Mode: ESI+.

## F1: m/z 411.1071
Intense [over 30%]: 369.1945,163.0388 [C9H7O3+],147.0439 [C9H7O2+]
Moderate [10 to 30%]: 411.1064 [C22H19O8+ (precursor)],387.2050,370.1978,269.1056,107.0490 [C7H7O+]
Faint [up to 10%]: 388.2087,79.0544 [C6H7+]
Identity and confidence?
Best ion formula, uncertain: C22H19O8+. RT 4.8 min.

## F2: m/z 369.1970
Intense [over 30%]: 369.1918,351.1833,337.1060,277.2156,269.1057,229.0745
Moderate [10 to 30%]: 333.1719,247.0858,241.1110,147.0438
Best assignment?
Unknown. RT 4.8 min.

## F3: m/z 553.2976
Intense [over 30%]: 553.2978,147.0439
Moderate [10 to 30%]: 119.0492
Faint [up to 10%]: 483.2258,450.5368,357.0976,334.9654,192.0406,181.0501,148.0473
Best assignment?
No annotation. RT 5.0 min.

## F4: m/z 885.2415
Intense [over 30%]: 343.0788 [C16H16NaO7+],199.0364 [C10H8NaO3+],177.0545 [C10H9O3+]
Moderate [10 to 30%]: 169.0494 [C8H9O4+],149.0209 [C6H6NaO3+],145.0283 [C9H5O2+],109.0284 [C6H5O2+]
Faint [up to 10%]: 385.0896 [C18H18NaO8+],344.0817,329.0842 [C12H18NaO9+]
Best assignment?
Tentatively COc1cc(C=CC(=O)OCC2OC(COC(C)=O)(OC3OC(COC(C)=O)C(O)C(OC(C)=O)C3OC(C)=O)C(OC(=O)C=Cc3ccc(O)c(OC)c3)C2O)ccc1O or a related isomer (C40H46O21, [M+Na]+). RT 4.8 min.
Chance of each structure for C40H46O21 [M+Na]+: COc1cc(C=CC(=O)OCC2OC(COC(C)=O)(OC3OC(COC(C)=O)C(OC(C)=O)C(O)C3OC(C)=O)C(OC(=O)C=Cc3ccc(O)c(OC)c3)C2O)ccc1O, p=0.30; COc1cc(C=CC(=O)OCC2OC(COC(C)=O)(OC3OC(COC(C)=O)C(O)C(OC(C)=O)C3OC(C)=O)C(OC(=O)C=Cc3ccc(O)c(OC)c3)C2O)ccc1O, p=0.19; COc1cc(C=CC(=O)OCC2OC(COC(C)=O)(OC3OC(COC(C)=O)C(OC(C)=O)C(OC(C)=O)C3O)C(OC(=O)C=Cc3ccc(O)c(OC)c3)C2O)ccc1O, p=0.12; COc1cc(C=CC(=O)OCC2OC(CO)(OC3OC(COC(C)=O)C(OC(C)=O)C(OC(C)=O)C3OC(C)=O)C(OC(=O)C=Cc3ccc(O)c(OC)c3)C2O)ccc1O, p=0.06; other, p=0.33

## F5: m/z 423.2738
Intense [over 30%]: 209.1533 [C13H21O2+],143.0702 [C7H11O3+],125.0960 [C8H13O+],125.0595 [C7H9O2+],85.0648 [C5H9O+]
Moderate [10 to 30%]: 191.1431 [C13H19O+],95.0854 [C7H11+],93.0698 [C7H9+],81.0700 [C6H9+],67.0545 [C5H7+]
Annotation?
Best ion formula, uncertain: C24H39O6+. RT 4.9 min.

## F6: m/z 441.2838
Intense [over 30%]: 177.0545 [C10H9O3+],85.0648 [C5H9O+]
Moderate [10 to 30%]: 265.1545,227.1637 [C13H23O3+],209.1534 [C13H21O2+],145.0282 [C9H5O2+],125.0959 [C8H13O+]
Faint [up to 10%]: 349.0698,147.0439 [C9H7O2+],143.0703 [C7H11O3+]
Identity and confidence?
Best ion formula, uncertain: C24H41O7+. This ion alone may not settle the call. RT 4.9 min.

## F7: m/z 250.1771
Intense [over 30%]: 250.1770 [C13H25NNaO2+ (precursor)],177.0546,145.0281,121.1010 [C9H13+ (loss of C4H12NNaO2)],109.1014 [C8H13+ (loss of C5H12NNaO2)],95.0855 [C7H11+ (loss of C6H14NNaO2)],93.0699 [C7H9+ (loss of C6H16NNaO2)],81.0699 [C6H9+ (loss of C7H16NNaO2)],67.0545 [C5H7+ (loss of C8H18NNaO2)]
Moderate [10 to 30%]: 79.0544 [C6H7+ (loss of C7H18NNaO2)]
Annotation?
Best ion formula, uncertain: C13H25NNaO2+. This ion alone may not settle the call. RT 4.8 min.

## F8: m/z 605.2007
Intense [over 30%]: 161.0596 [C10H9O2+],147.0440 [C9H7O2+]
Moderate [10 to 30%]: 221.0806 [C12H13O4+],215.0680,207.0647 [C11H11O4+],193.0851 [C11H13O3+],184.0492,133.0645 [C9H9O+]
Faint [up to 10%]: 441.1501,367.1178 [C21H19O6+]
What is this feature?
Best ion formula, uncertain: C33H33O11+. RT 5.0 min.

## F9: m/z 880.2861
Intense [over 30%]: 177.0545 [C10H9O3+]
Moderate [10 to 30%]: 169.0495 [C8H9O4+],145.0283 [C9H5O2+],109.0284 [C6H5O2+]
Faint [up to 10%]: 345.0967 [C18H17O7+],303.0857 [C16H15O6+],285.0751,178.0578,127.0389 [C6H7O3+],81.0336
What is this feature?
Tentatively COc1cc(C=CC(=O)OCC2OC(COC(C)=O)(OC3OC(COC(C)=O)C(O)C(OC(C)=O)C3OC(C)=O)C(OC(=O)C=Cc3ccc(O)c(OC)c3)C2O)ccc1O or a related isomer (C40H46O21, [M+NH4]+). Likely class: Carboxylic acids and derivatives. RT 4.8 min.
Chance of each structure for C40H46O21 [M+NH4]+: COc1cc(C=CC(=O)OCC2OC(COC(C)=O)(OC3OC(COC(C)=O)C(OC(C)=O)C(O)C3OC(C)=O)C(OC(=O)C=Cc3ccc(O)c(OC)c3)C2O)ccc1O, p=0.30; COc1cc(C=CC(=O)OCC2OC(COC(C)=O)(OC3OC(COC(C)=O)C(O)C(OC(C)=O)C3OC(C)=O)C(OC(=O)C=Cc3ccc(O)c(OC)c3)C2O)ccc1O, p=0.19; COc1cc(C=CC(=O)OCC2OC(COC(C)=O)(OC3OC(COC(C)=O)C(OC(C)=O)C(OC(C)=O)C3O)C(OC(=O)C=Cc3ccc(O)c(OC)c3)C2O)ccc1O, p=0.09; other, p=0.42

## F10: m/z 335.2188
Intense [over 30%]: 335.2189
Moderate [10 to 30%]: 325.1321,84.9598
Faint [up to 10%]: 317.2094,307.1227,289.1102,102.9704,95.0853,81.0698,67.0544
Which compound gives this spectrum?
Ion C18H32NaO4+, likely [M+Na]+ of C18H32O4; structure open. RT 4.9 min.

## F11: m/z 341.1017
Intense [over 30%]: 323.0909 [C19H15O5+ (loss of H2O)],322.2727,295.0958 [C18H15O4+ (loss of CH2O2)],263.0695 [C17H11O3+ (loss of C2H6O3)],62.0604
Moderate [10 to 30%]: 341.1033 [C19H17O6+ (precursor)],324.0942,308.0677 [C18H12O5+•],280.0739 [C17H12O4+•],235.0747 [C16H11O2+ (loss of C3H6O4)]
What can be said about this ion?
Ion C19H17O6+, likely [M+H]+ of C19H16O6; structure open. RT 4.8 min.
Chance of each structure for C19H16O6 [M+H]+: COc1cc(-c2c(O)c(C=O)cc3ccc(O)c(OC)c23)ccc1O, p=0.07; COc1cc(-c2cc3cc(C=CC(=O)O)cc(OC)c3o2)ccc1O, p=0.05; COc1ccc(-c2cc3cc(C=CC(=O)O)cc(OC)c3o2)cc1O, p=0.03; other, p=0.85

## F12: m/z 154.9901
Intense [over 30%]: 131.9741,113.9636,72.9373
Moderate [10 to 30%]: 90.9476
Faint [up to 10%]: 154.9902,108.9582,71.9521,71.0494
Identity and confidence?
Reads as inorganic or metal-containing ion. RT 5.0 min.

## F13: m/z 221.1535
Intense [over 30%]: 175.1480 [C13H19+ (loss of CH2O2)],147.0439,119.0854 [C9H11+ (loss of C5H10O2)],105.0698 [C8H9+ (loss of C6H12O2)]
Moderate [10 to 30%]: 221.1537 [C14H21O2+ (precursor)],151.0753 [C9H11O2+ (loss of C5H10)],133.1010 [C10H13+ (loss of C4H8O2)],109.1011 [C8H13+ (loss of C6H8O2)],95.0854 [C7H11+ (loss of C7H10O2)],91.0542 [C7H7+ (loss of C7H14O2)]
What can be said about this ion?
Composition C14H21O2+; not identified further. RT 5.0 min.

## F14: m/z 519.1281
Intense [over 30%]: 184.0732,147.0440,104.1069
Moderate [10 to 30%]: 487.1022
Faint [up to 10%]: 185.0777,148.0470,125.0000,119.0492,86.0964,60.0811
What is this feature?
Mass differences fit CH4O to 487.1022. Fragments with one fitting formula: 104.1069 C5H14NO+, 86.0964 C5H12N+. Possible markers: 104.1069 (choline). RT 5.0 min.

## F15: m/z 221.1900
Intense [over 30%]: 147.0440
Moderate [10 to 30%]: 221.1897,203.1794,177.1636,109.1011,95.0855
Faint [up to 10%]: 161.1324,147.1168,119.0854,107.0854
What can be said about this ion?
Composition C15H25O+; not identified further. RT 4.8 min.

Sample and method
Source given for the study: C57BL/6N
Instrument: Q Exactive
Preparation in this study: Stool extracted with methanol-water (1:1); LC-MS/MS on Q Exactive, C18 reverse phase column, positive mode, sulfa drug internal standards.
This injection: latitude and longitude as deposited: 42.06 N, 87.67 W; extract: methanol-water (1:1); method: C18 reverse phase, positive mode, Q Exactive; time: post stress; material: rodent bedding
Data set: ONR Primary - Stool
MassIVE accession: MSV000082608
